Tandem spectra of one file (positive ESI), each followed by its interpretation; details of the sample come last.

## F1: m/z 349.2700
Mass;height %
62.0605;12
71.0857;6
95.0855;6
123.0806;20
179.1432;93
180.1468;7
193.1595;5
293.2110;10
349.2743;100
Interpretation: By mass alone: 123.0806 C8H11O+, 95.0855 C7H11+, 71.0857 C5H11+, 62.0605 C2H8NO+. No formula scored well. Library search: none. It comes off at 418 s.

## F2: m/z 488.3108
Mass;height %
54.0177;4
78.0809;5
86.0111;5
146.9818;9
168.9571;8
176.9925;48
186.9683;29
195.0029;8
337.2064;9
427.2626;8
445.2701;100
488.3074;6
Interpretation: A weak lead: LPE O-18:1, C23H48NO6P, [M+Na]+. It comes off at 421 s.
Annotated peaks: 488.3074: C23H48NNaO6P+ precursor | 445.2701: C21H43NaO6P+ loss of C2H5N | 195.0029: C3H9NaO6P+ | 176.9925: C3H7NaO5P+ | 146.9818: C2H5NaO4P+

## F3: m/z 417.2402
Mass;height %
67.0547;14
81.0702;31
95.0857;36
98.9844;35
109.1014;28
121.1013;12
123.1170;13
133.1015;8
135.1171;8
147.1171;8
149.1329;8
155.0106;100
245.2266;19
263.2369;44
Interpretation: Tentative composition C21H38O6P+. It comes off at 418 s.
Ranked candidates for C21H37O6P [M+H]+: CPA(18:2(9Z,12Z)/0:0), CCCCCC=CCC=CCCCCCCCC(=O)OCC1COP(=O)(O)O1: 0.43 | none of these: 0.57
Annotated peaks: 263.2369: C18H31O+ | 245.2266: C18H29+ | 155.0106: C3H8O5P+ | 149.1329: C11H17+ | 147.1171: C11H15+ | 135.1171: C10H15+ | 133.1015: C10H13+ | 123.1170: C9H15+ | 121.1013: C9H13+ | 109.1014: C8H13+ | 98.9844: H4O4P+ | 95.0857: C7H11+ | 81.0702: C6H9+ | 67.0547: C5H7+

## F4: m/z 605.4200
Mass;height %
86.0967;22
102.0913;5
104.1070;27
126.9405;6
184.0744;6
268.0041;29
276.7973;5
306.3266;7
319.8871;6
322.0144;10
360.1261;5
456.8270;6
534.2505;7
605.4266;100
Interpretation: Tentative composition C35H58N4NaOS+. A better scan would help confirm this. It comes off at 417 s.

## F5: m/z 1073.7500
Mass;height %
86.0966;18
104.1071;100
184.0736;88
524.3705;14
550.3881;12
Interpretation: By mass alone: 104.1071 C5H14NO+, 86.0966 C5H12N+. Commonly read as 104.1071 (choline), though other structures fit. No formula scored well. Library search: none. It comes off at 419 s.

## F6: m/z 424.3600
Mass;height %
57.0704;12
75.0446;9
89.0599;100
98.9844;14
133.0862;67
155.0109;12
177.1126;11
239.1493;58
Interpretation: By mass alone: 133.0862 C6H13O3+, 89.0599 C4H9O2+, 75.0446 C3H7O2+, 57.0704 C4H9+. Commonly read as 133.0862 (polyethylene glycol unit), 89.0599 (polyethylene glycol unit), though other structures fit. No formula scored well. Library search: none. It comes off at 419 s.

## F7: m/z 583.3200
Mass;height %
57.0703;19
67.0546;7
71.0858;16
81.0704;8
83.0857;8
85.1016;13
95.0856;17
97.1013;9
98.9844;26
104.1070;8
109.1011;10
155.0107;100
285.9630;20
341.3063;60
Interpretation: By mass alone: 109.1011 C8H13+, 104.1070 C5H14NO+, 97.1013 C7H13+, 95.0856 C7H11+, 85.1016 C6H13+, 83.0857 C6H11+, 81.0704 C6H9+, 71.0858 C5H11+, 67.0546 C5H7+, 57.0703 C4H9+. No formula scored well. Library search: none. It comes off at 418 s.

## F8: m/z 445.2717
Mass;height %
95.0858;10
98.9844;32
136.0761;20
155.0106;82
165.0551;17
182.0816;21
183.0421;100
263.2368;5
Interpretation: By mass alone: 136.0761 C8H10NO+, 95.0858 C7H11+. Commonly read as 136.0761 (tyrosine immonium), though other structures fit. No formula scored well. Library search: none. It comes off at 421 s.

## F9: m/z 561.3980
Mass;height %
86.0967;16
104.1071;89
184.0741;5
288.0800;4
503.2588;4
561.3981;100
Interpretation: By mass alone: 104.1071 C5H14NO+, 86.0967 C5H12N+. Commonly read as 104.1071 (choline), though other structures fit. No formula scored well. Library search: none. It comes off at 417 s.

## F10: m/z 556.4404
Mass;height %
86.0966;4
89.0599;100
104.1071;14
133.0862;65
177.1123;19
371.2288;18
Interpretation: [M+NH4]+ of C28H58O9; probably Octaethylene glycol monododecyl ether, CCCCCCCCCCCCOCCOCCOCCOCCOCCOCCOCCOCCO or a near isomer. It comes off at 416 s.
Ranked candidates for C28H58O9 [M+NH4]+: Octaethylene glycol monododecyl ether, CCCCCCCCCCCCOCCOCCOCCOCCOCCOCCOCCOCCO: 0.73 | none of these: 0.27
Annotated peaks: 371.2288: C16H35O9+ | 177.1123: C8H17O4+ | 133.0862: C6H13O3+ | 89.0599: C4H9O2+

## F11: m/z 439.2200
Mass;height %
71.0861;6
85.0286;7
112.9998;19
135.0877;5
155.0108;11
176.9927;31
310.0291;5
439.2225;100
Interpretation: Tentative composition C21H37NaO6P+. A better scan would help confirm this. It comes off at 419 s.
Ranked candidates for C21H37O6P [M+Na]+: CPA(18:2(9Z,12Z)/0:0), CCCCCC=CCC=CCCCCCCCC(=O)OCC1COP(=O)(O)O1: 0.15 | none of these: 0.85
Annotated peaks: 439.2225: C21H37NaO6P+ precursor | 176.9927: C3H7NaO5P+ | 85.0286: C4H5O2+ | 71.0861: C5H11+

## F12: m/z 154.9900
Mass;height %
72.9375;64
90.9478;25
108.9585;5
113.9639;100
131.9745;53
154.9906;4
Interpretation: Likely inorganic or metal-containing ion. It comes off at 417 s.

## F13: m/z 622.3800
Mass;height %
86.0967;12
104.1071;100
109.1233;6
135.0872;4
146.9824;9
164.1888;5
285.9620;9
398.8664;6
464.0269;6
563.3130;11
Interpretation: By mass alone: 104.1071 C5H14NO+, 86.0967 C5H12N+. Commonly read as 104.1071 (choline), though other structures fit. No formula scored well. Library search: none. It comes off at 421 s.

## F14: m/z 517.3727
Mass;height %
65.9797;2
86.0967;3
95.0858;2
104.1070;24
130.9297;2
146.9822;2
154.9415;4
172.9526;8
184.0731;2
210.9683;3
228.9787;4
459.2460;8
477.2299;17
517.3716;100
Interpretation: By mass alone: 104.1070 C5H14NO+, 95.0858 C7H11+, 86.0967 C5H12N+. Commonly read as 104.1070 (choline), though other structures fit. No formula scored well. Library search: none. It comes off at 418 s.

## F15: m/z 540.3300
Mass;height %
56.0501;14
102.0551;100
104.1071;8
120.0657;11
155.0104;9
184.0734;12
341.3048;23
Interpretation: Ion C25H51NO9P+, likely [M+H]+ of C25H50NO9P; structure open. It comes off at 419 s.
Ranked candidates for C25H50NO9P [M+H]+: CCCCCCCCCCCCCCCCCC(=O)OCC(O)COP(=O)(O)OC(C)C(N)C(=O)O: 0.28 | CCCCCCCCCCCCCCCCCC(=O)OCC(O)COP(=O)(O)OCC(NC)C(=O)O: 0.09 | CCCCCCCCCCCCCCCCCC(=O)OCC(O)COP(=O)(O)OCC(N)C(=O)OC: 0.03 | none of these: 0.60
Annotated peaks: 341.3048: C21H41O3+ | 184.0734: C5H15NO4P+ | 155.0104: C3H8O5P+ | 120.0657: C4H10NO3+ | 104.1071: C5H14NO+ | 102.0551: C4H8NO2+ | 56.0501: C3H6N+

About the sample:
Source: Mus musculus
Acquired on: Q Exactive
Sample metadata: extract: methanol-water (1:1); method: reverse phase C18, positive ESI, Q Exactive; material: jejunum
Study: ABX 3D Mouse Plates 1-16
Accession: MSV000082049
